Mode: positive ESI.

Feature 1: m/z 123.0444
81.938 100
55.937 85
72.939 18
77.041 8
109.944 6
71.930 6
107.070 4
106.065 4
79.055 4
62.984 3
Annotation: Best ion formula, uncertain: C7H7O2+. This spectrum alone may not be enough to confirm it. Some main peaks are unassigned, so the spectrum may be mixed. Elutes at 41.1 min.

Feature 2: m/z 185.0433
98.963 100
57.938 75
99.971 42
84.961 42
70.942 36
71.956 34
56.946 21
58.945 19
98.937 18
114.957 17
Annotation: Best ion formula, uncertain: C8H9O5+. This spectrum alone may not be enough to confirm it. Some main peaks are unassigned, so the spectrum may be mixed. Elutes at 41.1 min.

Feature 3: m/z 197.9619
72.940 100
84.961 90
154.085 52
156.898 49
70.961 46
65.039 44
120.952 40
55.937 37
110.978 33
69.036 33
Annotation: Unassigned. Elutes at 41.1 min.

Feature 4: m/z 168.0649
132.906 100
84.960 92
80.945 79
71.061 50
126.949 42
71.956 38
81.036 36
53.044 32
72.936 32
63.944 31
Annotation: Best ion formula, uncertain: C8H10NO3+. Some main peaks are unassigned, so the spectrum may be mixed. Elutes at 41.2 min.

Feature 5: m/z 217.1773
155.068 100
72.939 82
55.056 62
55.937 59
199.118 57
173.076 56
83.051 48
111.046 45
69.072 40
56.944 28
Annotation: No confident match or formula. Elutes at 41.2 min.

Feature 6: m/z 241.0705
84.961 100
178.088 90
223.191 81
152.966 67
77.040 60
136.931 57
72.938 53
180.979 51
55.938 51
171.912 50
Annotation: By mass alone: 77.040 C6H5+. Elutes at 41.2 min.

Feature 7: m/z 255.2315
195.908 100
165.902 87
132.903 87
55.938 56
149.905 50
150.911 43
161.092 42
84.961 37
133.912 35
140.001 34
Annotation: Best ion formula, uncertain: C16H31O2+. Some main peaks are unassigned, so the spectrum may be mixed. Elutes at 41.2 min.

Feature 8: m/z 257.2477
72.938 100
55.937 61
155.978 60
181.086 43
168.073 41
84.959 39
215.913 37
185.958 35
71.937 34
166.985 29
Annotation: Best ion formula, uncertain: C16H33O2+. Some main peaks are unassigned, so the spectrum may be mixed. Elutes at 41.4 min.

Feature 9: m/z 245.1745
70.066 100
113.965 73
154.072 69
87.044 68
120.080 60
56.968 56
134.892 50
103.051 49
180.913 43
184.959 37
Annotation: By mass alone: 87.044 C4H7O2+, 70.066 C4H8N+. Commonly read as 70.066 (proline immonium), though other structures fit. Elutes at 41.8 min.

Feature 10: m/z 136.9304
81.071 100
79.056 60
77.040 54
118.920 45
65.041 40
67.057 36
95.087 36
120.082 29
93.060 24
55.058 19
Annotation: Mass differences fit H2O to 118.920. Elutes at 42.9 min.

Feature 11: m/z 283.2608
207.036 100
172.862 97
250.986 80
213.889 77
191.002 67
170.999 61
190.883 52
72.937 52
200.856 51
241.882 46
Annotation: No confident match or formula. Elutes at 42.9 min.

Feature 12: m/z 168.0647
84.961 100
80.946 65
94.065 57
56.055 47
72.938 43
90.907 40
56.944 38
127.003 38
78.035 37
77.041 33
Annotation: Likely formula C8H9NO3 ([M+H]+, ion C8H10NO3+). Some main peaks are unassigned, so the spectrum may be mixed. Elutes at 43.0 min.

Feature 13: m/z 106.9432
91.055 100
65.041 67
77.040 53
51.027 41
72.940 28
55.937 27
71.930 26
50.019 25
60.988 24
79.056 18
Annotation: Unassigned. Elutes at 43.0 min.

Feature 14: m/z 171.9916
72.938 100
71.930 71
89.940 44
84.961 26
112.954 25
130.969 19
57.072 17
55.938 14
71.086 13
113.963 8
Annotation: Likely inorganic or metal-containing ion. Elutes at 43.2 min.

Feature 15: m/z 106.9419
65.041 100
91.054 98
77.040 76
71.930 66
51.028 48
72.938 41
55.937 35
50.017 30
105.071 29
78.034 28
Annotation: Unknown. Elutes at 43.3 min.

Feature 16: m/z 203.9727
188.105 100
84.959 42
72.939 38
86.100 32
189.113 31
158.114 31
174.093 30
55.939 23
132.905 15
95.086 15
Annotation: Unknown. Elutes at 43.4 min.

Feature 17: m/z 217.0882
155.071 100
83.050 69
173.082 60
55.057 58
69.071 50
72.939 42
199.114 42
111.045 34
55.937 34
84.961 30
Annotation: By mass alone: 111.045 C6H7O2+, 83.050 C5H7O+. Elutes at 43.5 min.

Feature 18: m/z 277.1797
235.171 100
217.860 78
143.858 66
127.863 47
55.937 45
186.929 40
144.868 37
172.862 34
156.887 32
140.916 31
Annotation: Best ion formula, uncertain: C17H25O3+. Some main peaks are unassigned, so the spectrum may be mixed. Elutes at 43.6 min.

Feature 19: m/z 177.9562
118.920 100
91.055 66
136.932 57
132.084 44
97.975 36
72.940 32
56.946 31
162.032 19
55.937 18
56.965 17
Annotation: Unknown. Elutes at 43.8 min.

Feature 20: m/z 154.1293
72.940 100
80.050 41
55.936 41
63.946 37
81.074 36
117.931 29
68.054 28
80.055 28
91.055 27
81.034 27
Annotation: Not annotated. Elutes at 43.8 min.

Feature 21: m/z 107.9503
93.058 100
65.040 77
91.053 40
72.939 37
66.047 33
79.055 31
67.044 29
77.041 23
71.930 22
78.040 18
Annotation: Mass differences fit 2 H2O to 71.930. Elutes at 43.9 min.

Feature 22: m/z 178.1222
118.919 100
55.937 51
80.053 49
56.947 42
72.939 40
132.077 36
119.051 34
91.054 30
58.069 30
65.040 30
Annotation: Best ion formula, uncertain: C11H16NO+. Some main peaks are unassigned, so the spectrum may be mixed. Elutes at 43.9 min.

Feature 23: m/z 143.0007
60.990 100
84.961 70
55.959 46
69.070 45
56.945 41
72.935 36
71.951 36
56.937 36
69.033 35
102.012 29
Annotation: Unassigned. Elutes at 44.1 min.

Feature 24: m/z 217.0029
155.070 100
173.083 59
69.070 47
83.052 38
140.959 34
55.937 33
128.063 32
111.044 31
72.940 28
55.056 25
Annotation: Unknown. Elutes at 44.5 min.

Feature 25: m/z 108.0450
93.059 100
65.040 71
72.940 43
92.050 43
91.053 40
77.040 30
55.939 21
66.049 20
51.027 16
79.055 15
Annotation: Best ion formula, uncertain: C6H6NO+. This spectrum alone may not be enough to confirm it. Some main peaks are unassigned, so the spectrum may be mixed. Elutes at 44.7 min.

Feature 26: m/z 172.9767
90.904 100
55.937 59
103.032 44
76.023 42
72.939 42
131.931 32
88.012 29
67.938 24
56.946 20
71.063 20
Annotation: Unknown. Elutes at 44.8 min.

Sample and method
Source given for the study: vinegar
Instrument: Agilent 5977B,  TripleTOF5600
Material: commercial vinegar
Data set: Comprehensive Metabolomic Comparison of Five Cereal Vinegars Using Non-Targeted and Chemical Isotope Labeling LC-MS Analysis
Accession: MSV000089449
